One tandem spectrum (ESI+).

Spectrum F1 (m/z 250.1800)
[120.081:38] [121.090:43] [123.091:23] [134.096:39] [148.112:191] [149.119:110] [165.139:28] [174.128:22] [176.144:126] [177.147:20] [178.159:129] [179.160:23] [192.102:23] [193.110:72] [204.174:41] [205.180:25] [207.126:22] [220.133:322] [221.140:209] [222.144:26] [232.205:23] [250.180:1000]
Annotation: Ion C15H24NO2+, likely [M+H]+ of C15H23NO2; structure open. Confidence 0.84. Retention 493 s.
Peaks: 250.180: precursor; 220.133: C13H18NO2+ loss of C2H6; 204.174: C14H22N+ loss of CH2O2; 192.102: C11H14NO2+ loss of C4H10; 178.159: C12H20N+ loss of C3H4O2; 176.144: C12H18N+ loss of C3H6O2; 174.128: C12H16N+ loss of C3H8O2; 148.112: C10H14N+; 120.081: C8H10N+

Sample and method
Source: Xenorhabdus eapokensis
MS platform: impact
Material: bacterial culture extract
Extract: n-butanol extract of XAD-16 resin
Method: UPLC-ESI-qTOF Impact II, positive mode
Dataset: Xenorhabdus eapokensis
